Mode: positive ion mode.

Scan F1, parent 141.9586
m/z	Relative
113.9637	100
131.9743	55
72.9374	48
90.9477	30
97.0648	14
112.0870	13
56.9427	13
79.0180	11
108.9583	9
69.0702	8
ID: Likely inorganic or metal-containing ion. (p = 0.80). Retention time: 1.5 min.

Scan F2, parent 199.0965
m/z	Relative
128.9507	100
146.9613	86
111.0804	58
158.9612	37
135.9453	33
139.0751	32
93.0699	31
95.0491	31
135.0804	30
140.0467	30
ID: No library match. No formula scored well. Precursor loses C2H4O2 to 139.0751, CH2O2 + H2O to 135.0804. Fragments with one fitting formula: 93.0699 C7H9+. Retention time: 1.5 min.

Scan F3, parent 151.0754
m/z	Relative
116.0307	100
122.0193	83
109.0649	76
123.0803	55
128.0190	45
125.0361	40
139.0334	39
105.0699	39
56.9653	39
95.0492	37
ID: Composition C9H11O2+; not identified further. A better scan would help confirm this. Retention time: 1.5 min.

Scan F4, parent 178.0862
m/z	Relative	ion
178.0863	100	precursor
160.0758	60	C10H10NO+
131.9742	21
119.0491	14	C8H7O+
149.9850	13
134.0964	12	C9H12N+
132.0806	11	C9H10N+
146.9614	10
128.9509	9
117.0572	6
ID: Ion C10H12NO2+, likely [M+H]+ of C10H11NO2; structure open. A better scan would help confirm this. (p = 0.84). Retention time: 1.6 min.
Ranked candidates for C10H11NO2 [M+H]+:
0.06 CN1CC23CC1C=CC2=CC(=O)O3
0.06 3-(methylaminomethyl)-3H-2-benzofuran-1-one, CNCC1OC(=O)c2ccccc21
0.88 something else

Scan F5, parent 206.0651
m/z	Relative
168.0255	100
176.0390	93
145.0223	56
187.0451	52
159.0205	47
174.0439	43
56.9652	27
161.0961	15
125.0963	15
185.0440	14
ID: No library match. No formula scored well. Retention time: 1.6 min.

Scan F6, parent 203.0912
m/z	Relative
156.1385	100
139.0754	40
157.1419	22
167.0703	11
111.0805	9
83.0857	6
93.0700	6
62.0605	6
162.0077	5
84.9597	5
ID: Composition C9H15O5+; not identified further. This ion alone may not settle the call. Some main peaks are unassigned, so the spectrum may be mixed. Retention time: 1.6 min.

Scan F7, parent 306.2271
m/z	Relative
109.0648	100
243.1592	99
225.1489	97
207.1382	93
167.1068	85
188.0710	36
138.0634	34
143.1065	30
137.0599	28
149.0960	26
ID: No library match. Candidate ion formulas, none certain: C15H32NO5+, score 0.80. If C15H32NO5+: assigned ions: 243.1592 C13H23O4+, 225.1489 C13H21O3+, 207.1382 C13H19O2+, 167.1068 C10H15O2+, 149.0960 C10H13O+, 143.1065 C8H15O2+, 137.0599 C8H9O2+, 109.0648 C7H9O+. Retention time: 1.6 min.

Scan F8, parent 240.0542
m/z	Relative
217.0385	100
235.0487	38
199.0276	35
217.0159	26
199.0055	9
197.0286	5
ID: Likely metal adduct ion. (p = 0.58). Retention time: 1.6 min.

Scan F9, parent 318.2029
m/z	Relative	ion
200.1029	100	C8H14N3O3+
116.0706	75	C5H10NO2+
70.0654	69	C4H8N+
85.0397	36	C3H5N2O+
159.0766	24	C6H11N2O3+
300.1911	24	C14H26N3O4+
318.2022	23	precursor
182.0920	21
113.0708	16	C5H9N2O+
137.0708	15	C7H9N2O+
ID: Ion formula probably C14H28N3O5+. (p = 0.51). Retention time: 1.6 min.

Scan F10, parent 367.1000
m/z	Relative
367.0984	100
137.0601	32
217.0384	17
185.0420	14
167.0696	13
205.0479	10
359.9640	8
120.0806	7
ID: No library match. No formula scored well. Precursor loses C6H10O5 to 205.0479. Fragments with one fitting formula: 120.0806 C8H10N+. Retention time: 1.7 min.

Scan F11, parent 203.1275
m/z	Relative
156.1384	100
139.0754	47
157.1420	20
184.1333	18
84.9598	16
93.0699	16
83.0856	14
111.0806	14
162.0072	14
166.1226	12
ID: Composition C10H19O4+; not identified further. A better scan would help confirm this. Some main peaks are unassigned, so the spectrum may be mixed. Retention time: 1.7 min.

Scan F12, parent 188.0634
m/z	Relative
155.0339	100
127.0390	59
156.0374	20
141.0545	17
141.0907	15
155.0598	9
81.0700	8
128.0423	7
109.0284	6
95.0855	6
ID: Ion C8H11O5+, likely [M+H]+ of C8H10O5; structure open. The selected precursor is its M+1 isotope peak. (p = 0.92). Retention time: 1.7 min.

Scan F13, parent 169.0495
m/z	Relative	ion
141.0546	100	C7H9O3+
169.0495	51	precursor
109.0284	29	C6H5O2+
126.0311	21	C6H6O3+•
154.0261	7
81.0336	6	C5H5O+
142.0580	4
111.0075	4	C5H3O3+
ID: Ion C8H9O4+, likely [M+H]+ of C8H8O4; structure open. (p = 0.83). Retention time: 1.7 min.
Ranked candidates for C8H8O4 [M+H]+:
0.30 2,6-Dimethoxyquinone, COC1=CC(=O)C=C(OC)C1=O
0.17 2,5-Dimethoxy-1,4-benzoquinone, COC1=CC(=O)C(OC)=CC1=O
0.09 4,5-dimethoxycyclohexa-3,5-diene-1,2-dione, COC1=CC(=O)C(=O)C=C1OC
0.05 3,5-dimethoxycyclohexa-3,5-diene-1,2-dione, COC1=CC(=O)C(=O)C(OC)=C1
0.39 something else

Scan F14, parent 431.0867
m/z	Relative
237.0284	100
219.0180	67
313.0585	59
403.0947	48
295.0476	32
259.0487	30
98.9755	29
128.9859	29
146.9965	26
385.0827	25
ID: Likely metal adduct ion. (p = 0.73). Retention time: 1.7 min.

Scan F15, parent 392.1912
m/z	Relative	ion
149.0234	100	C8H5O3+
185.0809	75	C9H13O4+
153.0546	15	C8H9O3+
150.0268	14
71.0858	14	C5H11+
167.0341	10	C8H7O4+
57.0703	10	C4H9+
ID: Ion formula probably C17H30NO9+. (p = 0.60). Retention time: 1.7 min.

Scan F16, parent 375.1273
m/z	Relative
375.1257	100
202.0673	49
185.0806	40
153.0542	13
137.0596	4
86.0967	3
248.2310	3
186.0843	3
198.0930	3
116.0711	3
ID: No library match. No formula scored well. Fragments with one fitting formula: 116.0711 C5H10NO2+, 86.0967 C5H12N+. Retention time: 1.8 min.

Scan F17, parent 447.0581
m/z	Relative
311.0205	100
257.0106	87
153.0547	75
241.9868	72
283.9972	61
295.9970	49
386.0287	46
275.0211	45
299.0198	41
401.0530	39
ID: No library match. Candidate ion formulas, none certain: C17H19O12S+, score 0.24; C20H16ClN2O8+, score 0.12. Precursor loses CH2O2 to 401.0530. Retention time: 1.8 min.

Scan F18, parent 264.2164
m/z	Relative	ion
72.0810	100	C4H10N+
183.1378	34	C11H19O2+
166.0863	19
122.0714	15
120.0808	12	C8H10N+
185.0806	11
55.0547	7	C4H7+
201.1476	7	C11H21O3+
87.0441	7	C4H7O2+
153.0548	5
ID: Ion formula probably C13H30NO4+. (p = 0.51). Retention time: 1.8 min.

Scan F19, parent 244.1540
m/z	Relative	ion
86.0965	100	C5H12N+
203.0589	28
221.0698	13
132.1020	6	C6H14NO2+
125.0961	5	C8H13O+
109.0648	5	C7H9O+
ID: Ion formula probably C12H22NO4+. (p = 0.83). Retention time: 1.8 min.

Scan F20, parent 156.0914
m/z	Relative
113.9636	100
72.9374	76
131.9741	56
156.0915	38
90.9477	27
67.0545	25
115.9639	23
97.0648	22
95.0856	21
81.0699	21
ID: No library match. No formula scored well. Fragments with one fitting formula: 95.0856 C7H11+, 81.0699 C6H9+. Retention time: 1.8 min.

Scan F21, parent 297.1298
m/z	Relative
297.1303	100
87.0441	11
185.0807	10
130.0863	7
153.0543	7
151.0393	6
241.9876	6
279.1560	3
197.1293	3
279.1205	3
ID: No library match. Candidate ion formulas, none certain: C10H21N2O8+, score 0.14. Precursor loses H2O to 279.1205. Fragments with one fitting formula: 87.0441 C4H7O2+. Retention time: 1.9 min.

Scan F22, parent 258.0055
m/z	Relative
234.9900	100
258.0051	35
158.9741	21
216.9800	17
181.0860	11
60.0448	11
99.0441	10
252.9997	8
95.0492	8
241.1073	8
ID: Probably not a sample metabolite as such: iron adduct ion, FeC8H12NO5+. (p = 0.58). Retention time: 1.9 min.

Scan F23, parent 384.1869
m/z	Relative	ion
127.0389	100	C6H7O3+
103.0389	81	C4H7O3+
85.0285	57	C4H5O2+
145.0495	52	C6H9O4+
163.0602	52	C6H11O5+
99.0441	13	C5H7O2+
97.0285	9	C5H5O2+
172.1049	8
307.1018	6	C12H19O9+
271.0798	5	C12H15O7+
ID: Ion formula probably C15H30NO10+. This ion alone may not settle the call. (p = 0.51). Retention time: 1.9 min.

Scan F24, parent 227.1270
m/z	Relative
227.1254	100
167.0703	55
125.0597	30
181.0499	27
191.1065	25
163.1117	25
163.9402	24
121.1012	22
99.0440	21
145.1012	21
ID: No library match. No formula scored well. Precursor loses 2 H2O to 191.1065, CH2O2 + H2O to 163.1117. Fragments with one fitting formula: 121.1012 C9H13+. Retention time: 1.9 min.

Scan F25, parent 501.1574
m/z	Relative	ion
137.0597	100	C8H9O2+
501.1575	36	precursor
138.0630	15
ID: Tentatively Kelampayoside A, COc1cc(OC2OC(COC3OCC(O)(CO)C3O)C(O)C(O)C2O)cc(OC)c1OC or a related isomer (C20H30O13, [M+Na]+). (p = 0.60). Retention time: 1.9 min.
Ranked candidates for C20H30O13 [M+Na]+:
0.10 Kelampayoside A, COc1cc(OC2OC(COC3OCC(O)(CO)C3O)C(O)C(O)C2O)cc(OC)c1OC
0.05 COc1cc(OC2OC(COC3OCC(O)C(O)C3O)C(O)C(O)C2O)cc(OC)c1OC
0.85 something else

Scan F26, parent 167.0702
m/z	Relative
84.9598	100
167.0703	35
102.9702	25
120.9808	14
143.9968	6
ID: Composition C9H11O3+; not identified further. This ion alone may not settle the call. Some main peaks are unassigned, so the spectrum may be mixed. Retention time: 1.9 min.

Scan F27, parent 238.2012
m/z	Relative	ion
59.0496	100	C3H7O+
221.1162	72
117.0911	57	C6H13O2+
89.0596	50	C4H9O2+
193.1441	44	C9H21O4+
109.0646	40	C7H9O+
179.1065	39
97.0286	36
221.1538	31
133.1008	30
ID: Ion formula probably C11H28NO4+. The call may need more than this one scan. (p = 0.67). Retention time: 1.9 min.

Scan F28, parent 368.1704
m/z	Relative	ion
167.0703	100	C9H11O3+
137.0597	95	C8H9O2+
ID: Ion formula probably C18H26NO7+. (p = 0.72). Retention time: 2.0 min.

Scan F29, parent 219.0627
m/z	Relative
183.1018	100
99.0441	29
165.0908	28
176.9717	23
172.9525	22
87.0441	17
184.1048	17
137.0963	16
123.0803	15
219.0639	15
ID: Composition C10H12NaO4+; not identified further. This ion alone may not settle the call. Some main peaks are unassigned, so the spectrum may be mixed. Retention time: 2.0 min.

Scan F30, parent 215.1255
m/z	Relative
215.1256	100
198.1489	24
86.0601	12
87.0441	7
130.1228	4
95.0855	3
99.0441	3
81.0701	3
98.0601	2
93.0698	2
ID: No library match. No formula scored well. Retention time: 2.1 min.

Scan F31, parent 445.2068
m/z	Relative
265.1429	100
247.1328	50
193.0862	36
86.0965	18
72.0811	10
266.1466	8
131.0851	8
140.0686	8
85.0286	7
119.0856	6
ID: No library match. No formula scored well. Precursor loses C6H12O6 to 265.1429. Fragments with one fitting formula: 131.0851 C10H11+, 119.0856 C9H11+, 86.0965 C5H12N+, 85.0286 C4H5O2+, 72.0811 C4H10N+. Retention time: 2.1 min.

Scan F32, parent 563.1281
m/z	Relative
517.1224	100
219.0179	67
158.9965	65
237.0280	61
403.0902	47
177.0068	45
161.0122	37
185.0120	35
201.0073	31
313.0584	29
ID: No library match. Candidate ion formulas, none certain: C19H33O15P2+, score 0.32. Precursor loses CH2O2 to 517.1224. Retention time: 2.1 min.

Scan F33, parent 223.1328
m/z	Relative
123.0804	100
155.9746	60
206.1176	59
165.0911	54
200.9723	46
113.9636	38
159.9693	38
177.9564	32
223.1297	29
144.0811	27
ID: Composition C13H19O3+; not identified further. Retention time: 2.1 min.

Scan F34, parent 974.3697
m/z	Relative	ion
185.0808	100	C9H13O4+
209.0808	23	C11H13O4+
227.0914	14	C11H15O5+
281.1015	14	C14H17O6+
115.0389	9	C5H7O3+
153.0545	7	C8H9O3+
133.0495	6	C5H9O4+
197.0807	6	C10H13O4+
194.0569	6
97.0284	5	C5H5O2+
ID: Ion formula probably C40H64NO26+. (p = 0.67). Retention time: 2.1 min.

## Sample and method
Organism: Homo sapiens
Acquired on: Q Exactive
Material: feces
Method: C18 RP-UHPLC Q Exactive positive
Dose: 1 mg feces
Study: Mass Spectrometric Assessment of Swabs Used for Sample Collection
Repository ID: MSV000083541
